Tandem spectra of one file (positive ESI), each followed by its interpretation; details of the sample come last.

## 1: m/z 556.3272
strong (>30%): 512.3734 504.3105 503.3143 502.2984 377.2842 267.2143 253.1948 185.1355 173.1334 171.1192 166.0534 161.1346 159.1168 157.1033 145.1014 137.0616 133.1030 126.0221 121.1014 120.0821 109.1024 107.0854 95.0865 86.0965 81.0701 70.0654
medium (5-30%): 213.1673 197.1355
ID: C29H50NO7S+; most likely C29H49NO7S as [M+H]+. No structure assigned. Likely class: Steroids and steroid derivatives. A better scan would help confirm this. Estimated probability 0.75. Retention 3.7 min.
Fragment ions: m/z 70.0654 C4H8N+ | m/z 81.0701 C6H9+ | m/z 86.0965 C5H12N+ | m/z 95.0865 C7H11+ | m/z 107.0854 C8H11+ | m/z 121.1014 C9H13+ | m/z 126.0221 C2H8NO3S+ | m/z 145.1014 C11H13+ | m/z 159.1168 C12H15+ | m/z 166.0534 C5H12NO3S+ | m/z 171.1192 C10H19S+ | m/z 173.1334 C13H17+ | m/z 185.1355 C11H21S+ | m/z 197.1355 C12H21S+ | m/z 213.1673 C13H25S+ | m/z 253.1948 C19H25+ | m/z 267.2143 C17H31S+ | m/z 377.2842 C27H37O+ | m/z 502.2984 C29H44NO4S+ loss of 3 H2O

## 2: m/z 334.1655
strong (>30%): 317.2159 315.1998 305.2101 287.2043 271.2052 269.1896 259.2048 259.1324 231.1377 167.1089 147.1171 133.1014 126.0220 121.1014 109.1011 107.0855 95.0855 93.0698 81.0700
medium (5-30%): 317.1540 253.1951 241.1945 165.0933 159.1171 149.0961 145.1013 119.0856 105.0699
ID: Ion formula probably C18H24NO5+. A better scan would help confirm this. Estimated probability 0.90. Retention 3.3 min.
Fragment ions: m/z 81.0700 C6H9+ | m/z 93.0698 C7H9+ | m/z 95.0855 C7H11+ | m/z 105.0699 C8H9+ | m/z 107.0855 C8H11+ | m/z 109.1011 C8H13+ | m/z 119.0856 C9H11+ | m/z 121.1014 C9H13+ | m/z 133.1014 C10H13+ | m/z 145.1013 C11H13+ | m/z 147.1171 C11H15+ | m/z 149.0961 C10H13O+ | m/z 159.1171 C12H15+ | m/z 231.1377 C15H19O2+ | m/z 259.1324 C16H19O3+ loss of C2H5NO2

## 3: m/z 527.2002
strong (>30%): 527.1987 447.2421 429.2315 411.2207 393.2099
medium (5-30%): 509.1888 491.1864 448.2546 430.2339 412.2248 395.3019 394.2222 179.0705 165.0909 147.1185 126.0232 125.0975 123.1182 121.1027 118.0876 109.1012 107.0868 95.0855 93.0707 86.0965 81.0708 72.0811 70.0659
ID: Losses from the precursor: H2O to 509.1888, SO3 to 447.2421. By mass alone: 109.1012 C8H13+, 95.0855 C7H11+, 93.0707 C7H9+, 86.0965 C5H12N+, 81.0708 C6H9+, 72.0811 C4H10N+, 70.0659 C4H8N+. Retention 3.8 min.

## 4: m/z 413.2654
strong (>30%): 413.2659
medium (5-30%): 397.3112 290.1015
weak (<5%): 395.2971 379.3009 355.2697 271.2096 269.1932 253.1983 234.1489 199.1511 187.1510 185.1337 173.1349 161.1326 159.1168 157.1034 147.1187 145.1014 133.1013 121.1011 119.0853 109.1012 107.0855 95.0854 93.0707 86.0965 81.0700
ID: By mass alone: 161.1326 C12H17+, 159.1168 C12H15+, 145.1014 C11H13+, 133.1013 C10H13+, 121.1011 C9H13+, 119.0853 C9H11+, 109.1012 C8H13+, 107.0855 C8H11+, 95.0854 C7H11+, 93.0707 C7H9+, 86.0965 C5H12N+, 81.0700 C6H9+. Retention 3.8 min.

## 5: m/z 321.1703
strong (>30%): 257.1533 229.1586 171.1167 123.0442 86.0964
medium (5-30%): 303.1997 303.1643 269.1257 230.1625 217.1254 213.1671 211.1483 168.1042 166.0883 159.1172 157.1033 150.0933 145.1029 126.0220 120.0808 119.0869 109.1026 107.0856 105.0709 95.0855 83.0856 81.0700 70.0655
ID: Losses from the precursor: CH2O2 + H2O to 257.1533, C6H10O5 to 159.1172. By mass alone: 171.1167 C13H15+, 159.1172 C12H15+, 120.0808 C8H10N+, 107.0856 C8H11+, 105.0709 C8H9+, 95.0855 C7H11+, 86.0964 C5H12N+, 83.0856 C6H11+, 81.0700 C6H9+, 70.0655 C4H8N+. Retention 3.3 min.

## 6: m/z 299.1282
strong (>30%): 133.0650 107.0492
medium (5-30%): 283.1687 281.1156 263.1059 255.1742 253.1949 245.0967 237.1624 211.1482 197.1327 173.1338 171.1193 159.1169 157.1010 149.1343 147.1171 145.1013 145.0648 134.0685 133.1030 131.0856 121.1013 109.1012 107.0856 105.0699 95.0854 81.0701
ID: [M+H]+ of C18H18O4, probably Enterolactone, O=C1OCC(Cc2cccc(O)c2)C1Cc1cccc(O)c1. Likely class: Furanoid lignans. Estimated probability 0.75. Retention 3.8 min.
Fragment ions: m/z 81.0701 C6H9+ | m/z 95.0854 C7H11+ | m/z 105.0699 C8H9+ | m/z 107.0492 C7H7O+ | m/z 107.0856 C8H11+ | m/z 109.1012 C8H13+ | m/z 121.1013 C9H13+ | m/z 131.0856 C10H11+ | m/z 133.0650 C9H9O+ | m/z 145.0648 C10H9O+ | m/z 145.1013 C11H13+ | m/z 147.1171 C11H15+ | m/z 157.1010 C12H13+ | m/z 159.1169 C12H15+ | m/z 197.1327 C15H17+ | m/z 211.1482 C16H19+ loss of C2O4 | m/z 245.0967 C18H13O+ loss of 3 H2O | m/z 263.1059 C18H15O2+ loss of 2 H2O | m/z 281.1156 C18H17O3+ loss of H2O
Ranked candidates for C18H18O4 [M+H]+: Enterolactone, O=C1OCC(Cc2cccc(O)c2)C1Cc1cccc(O)c1: 0.75 | 4,5-bis[(3-hydroxyphenyl)methyl]oxolan-3-one, O=C1COC(Cc2cccc(O)c2)C1Cc1cccc(O)c1: 0.04 | not listed: 0.21

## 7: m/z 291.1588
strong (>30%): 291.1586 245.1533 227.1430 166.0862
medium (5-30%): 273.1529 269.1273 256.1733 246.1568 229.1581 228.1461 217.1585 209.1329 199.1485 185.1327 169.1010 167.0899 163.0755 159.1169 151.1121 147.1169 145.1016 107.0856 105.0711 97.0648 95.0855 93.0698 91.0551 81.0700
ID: C17H23O4+; most likely C17H22O4 as [M+H]+. No structure assigned. Estimated probability 0.71. Retention 3.4 min.
Fragment ions: m/z 81.0700 C6H9+ | m/z 91.0551 C7H7+ | m/z 93.0698 C7H9+ | m/z 95.0855 C7H11+ | m/z 97.0648 C6H9O+ | m/z 107.0856 C8H11+ | m/z 145.1016 C11H13+ | m/z 147.1169 C11H15+ | m/z 151.1121 C10H15O+ | m/z 159.1169 C12H15+ | m/z 163.0755 C10H11O2+ | m/z 169.1010 C13H13+ | m/z 185.1327 C14H17+ | m/z 199.1485 C15H19+ loss of C2H4O4 | m/z 209.1329 C16H17+ loss of CH6O4 | m/z 217.1585 C15H21O+ loss of C2H2O3 | m/z 227.1430 C16H19O+ loss of CH2O2 + H2O | m/z 229.1581 C16H21O+ loss of CH2O3 | m/z 245.1533 C16H21O2+ loss of CH2O2 | m/z 291.1586 precursor

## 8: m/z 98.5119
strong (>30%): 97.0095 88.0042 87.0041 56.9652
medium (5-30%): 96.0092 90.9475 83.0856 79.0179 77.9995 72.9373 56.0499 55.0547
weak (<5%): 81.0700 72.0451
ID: No annotation. Retention 3.4 min.

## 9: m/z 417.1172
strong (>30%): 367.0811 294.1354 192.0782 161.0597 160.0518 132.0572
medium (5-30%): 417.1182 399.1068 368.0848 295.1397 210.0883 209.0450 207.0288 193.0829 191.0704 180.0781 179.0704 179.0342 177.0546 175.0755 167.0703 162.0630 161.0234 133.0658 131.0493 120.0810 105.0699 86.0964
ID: Tentative formulas, best first: C18H21F3N2O4P+, score 0.82. Top candidate: [M+H]+ of C18H20F3N2O4P. Under C18H21F3N2O4P+: peaks explained: 399.1068 C18H19F3N2O3P+, 210.0883 C7H17NO4P+, 192.0782 C7H15NO3P+, 180.0781 C6H15NO3P+, 86.0964 C5H12N+. Retention 3.4 min.

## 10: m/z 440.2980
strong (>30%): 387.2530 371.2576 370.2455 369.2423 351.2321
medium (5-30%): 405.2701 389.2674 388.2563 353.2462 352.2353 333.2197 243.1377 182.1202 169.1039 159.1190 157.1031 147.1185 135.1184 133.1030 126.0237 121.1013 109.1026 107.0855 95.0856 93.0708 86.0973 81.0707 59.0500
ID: C24H42NO6+; most likely C24H38O6 as [M+NH4]+. No structure assigned. Retention 3.8 min.

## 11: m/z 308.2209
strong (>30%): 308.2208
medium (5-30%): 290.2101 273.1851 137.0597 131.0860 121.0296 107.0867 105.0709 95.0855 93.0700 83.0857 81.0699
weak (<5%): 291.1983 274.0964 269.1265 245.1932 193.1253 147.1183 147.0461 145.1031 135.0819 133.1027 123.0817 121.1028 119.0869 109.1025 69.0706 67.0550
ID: The ion is C18H30NO3+. A better scan would help confirm this. Estimated probability 0.95. Retention 3.5 min.
Fragment ions: m/z 67.0550 C5H7+ | m/z 69.0706 C5H9+ | m/z 81.0699 C6H9+ | m/z 83.0857 C6H11+ | m/z 93.0700 C7H9+ | m/z 95.0855 C7H11+ | m/z 105.0709 C8H9+ | m/z 107.0867 C8H11+ | m/z 121.0296 C7H5O2+ | m/z 131.0860 C10H11+ | m/z 137.0597 C8H9O2+ | m/z 273.1851 C18H25O2+ loss of H2O + NH3 | m/z 290.2101 C18H28NO2+ loss of H2O | m/z 308.2208 precursor

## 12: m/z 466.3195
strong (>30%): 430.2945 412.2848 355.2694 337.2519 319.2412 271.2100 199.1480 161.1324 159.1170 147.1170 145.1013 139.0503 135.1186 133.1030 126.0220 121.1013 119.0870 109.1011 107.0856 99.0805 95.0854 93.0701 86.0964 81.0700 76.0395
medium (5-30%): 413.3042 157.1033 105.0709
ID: The ion is C26H44NO6+. Likely class: Steroids and steroid derivatives. Estimated probability 0.99. Retention 3.5 min.
Fragment ions: m/z 76.0395 C2H6NO2+ | m/z 81.0700 C6H9+ | m/z 86.0964 C5H12N+ | m/z 93.0701 C7H9+ | m/z 95.0854 C7H11+ | m/z 99.0805 C6H11O+ | m/z 105.0709 C8H9+ | m/z 107.0856 C8H11+ | m/z 109.1011 C8H13+ | m/z 121.1013 C9H13+ | m/z 145.1013 C11H13+ | m/z 147.1170 C11H15+ | m/z 159.1170 C12H15+ | m/z 161.1324 C12H17+ | m/z 199.1480 C15H19+ | m/z 319.2412 C24H31+ | m/z 337.2519 C24H33O+ | m/z 412.2848 C26H38NO3+ loss of 3 H2O | m/z 430.2945 C26H40NO4+ loss of 2 H2O

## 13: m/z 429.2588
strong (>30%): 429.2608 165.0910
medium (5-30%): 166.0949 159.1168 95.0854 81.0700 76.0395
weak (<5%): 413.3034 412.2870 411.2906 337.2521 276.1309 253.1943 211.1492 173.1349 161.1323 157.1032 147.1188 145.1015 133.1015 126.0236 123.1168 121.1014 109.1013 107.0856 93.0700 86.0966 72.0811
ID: Ion formula probably C24H38NaO5+. A better scan would help confirm this. Estimated probability 0.76. Retention 3.7 min.
Fragment ions: m/z 81.0700 C6H9+ | m/z 93.0700 C7H9+ | m/z 95.0854 C7H11+ | m/z 107.0856 C8H11+ | m/z 109.1013 C8H13+ | m/z 121.1014 C9H13+ | m/z 123.1168 C9H15+ | m/z 133.1015 C10H13+ | m/z 145.1015 C11H13+ | m/z 159.1168 C12H15+ | m/z 161.1323 C12H17+ | m/z 165.0910 C10H13O2+ | m/z 211.1492 C16H19+ | m/z 429.2608 precursor

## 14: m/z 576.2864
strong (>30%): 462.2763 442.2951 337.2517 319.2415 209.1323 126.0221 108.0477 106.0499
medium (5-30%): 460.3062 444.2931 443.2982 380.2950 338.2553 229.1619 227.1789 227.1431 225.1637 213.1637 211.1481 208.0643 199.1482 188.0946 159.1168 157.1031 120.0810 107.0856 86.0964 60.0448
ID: By mass alone: 159.1168 C12H15+, 120.0810 C8H10N+, 107.0856 C8H11+, 106.0499 C3H8NO3+, 86.0964 C5H12N+, 60.0448 C2H6NO+. Retention 3.4 min.

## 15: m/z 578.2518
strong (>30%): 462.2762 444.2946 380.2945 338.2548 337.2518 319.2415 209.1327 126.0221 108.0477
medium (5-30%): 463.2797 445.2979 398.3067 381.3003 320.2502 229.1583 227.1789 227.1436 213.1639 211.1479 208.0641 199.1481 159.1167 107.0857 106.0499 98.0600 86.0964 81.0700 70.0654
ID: By mass alone: 159.1167 C12H15+, 107.0857 C8H11+, 106.0499 C3H8NO3+, 86.0964 C5H12N+, 81.0700 C6H9+, 70.0654 C4H8N+. Retention 3.4 min.

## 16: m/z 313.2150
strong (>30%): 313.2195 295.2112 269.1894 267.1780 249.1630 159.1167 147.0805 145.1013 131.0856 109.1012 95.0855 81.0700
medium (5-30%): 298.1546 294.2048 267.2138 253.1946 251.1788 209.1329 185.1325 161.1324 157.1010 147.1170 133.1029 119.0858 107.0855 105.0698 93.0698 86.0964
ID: Losses from the precursor: C2H4O2 to 253.1946. By mass alone: 161.1324 C12H17+, 159.1167 C12H15+, 157.1010 C12H13+, 147.1170 C11H15+, 145.1013 C11H13+, 131.0856 C10H11+, 119.0858 C9H11+, 109.1012 C8H13+, 107.0855 C8H11+, 105.0698 C8H9+, 95.0855 C7H11+, 93.0698 C7H9+, 86.0964 C5H12N+, 81.0700 C6H9+. Retention 3.7 min.

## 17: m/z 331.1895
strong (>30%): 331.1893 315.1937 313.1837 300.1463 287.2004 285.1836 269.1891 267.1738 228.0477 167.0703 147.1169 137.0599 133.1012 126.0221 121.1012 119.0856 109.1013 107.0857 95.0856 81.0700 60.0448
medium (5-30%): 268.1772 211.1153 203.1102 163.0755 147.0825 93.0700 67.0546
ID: The ion is C20H27O4+. Estimated probability 1.00. Retention 3.8 min.
Fragment ions: m/z 67.0546 C5H7+ | m/z 81.0700 C6H9+ | m/z 93.0700 C7H9+ | m/z 95.0856 C7H11+ | m/z 107.0857 C8H11+ | m/z 109.1013 C8H13+ | m/z 119.0856 C9H11+ | m/z 121.1012 C9H13+ | m/z 133.1012 C10H13+ | m/z 137.0599 C8H9O2+ | m/z 147.1169 C11H15+ | m/z 163.0755 C10H11O2+ | m/z 167.0703 C9H11O3+ | m/z 267.1738 C19H23O+ loss of CH2O2 + H2O | m/z 269.1891 C19H25O+ loss of CH2O3 | m/z 285.1836 C19H25O2+ loss of CH2O2 | m/z 287.2004 C19H27O2+ loss of CO2 | m/z 331.1893 precursor

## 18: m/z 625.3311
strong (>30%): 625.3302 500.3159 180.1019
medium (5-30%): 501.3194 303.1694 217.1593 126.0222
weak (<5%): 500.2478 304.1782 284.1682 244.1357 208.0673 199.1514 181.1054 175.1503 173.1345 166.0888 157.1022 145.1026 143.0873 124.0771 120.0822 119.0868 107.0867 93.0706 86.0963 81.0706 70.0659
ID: By mass alone: 107.0867 C8H11+, 93.0706 C7H9+, 86.0963 C5H12N+, 81.0706 C6H9+, 70.0659 C4H8N+. Retention 3.8 min.

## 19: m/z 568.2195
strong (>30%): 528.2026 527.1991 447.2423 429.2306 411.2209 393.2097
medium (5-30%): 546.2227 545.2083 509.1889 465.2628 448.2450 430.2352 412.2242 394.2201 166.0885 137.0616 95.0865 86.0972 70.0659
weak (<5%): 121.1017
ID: By mass alone: 95.0865 C7H11+, 86.0972 C5H12N+, 70.0659 C4H8N+. Retention 3.8 min.

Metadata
Sample origin: Mus musculus
Acquired on: Q-Exactive
Preparation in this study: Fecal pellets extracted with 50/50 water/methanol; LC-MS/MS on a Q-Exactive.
Sample: medium: high-fat diet; cage: 7; latitude and longitude as deposited: 32.84 N, 117.26 W; extract: 50/50 water/methanol; setting: On counter; material: feces; time: collection 5; dose: 6 weeks; genotype: LDLR knockout; treatment: room air control
Study: Mouse Fecal Metabolites
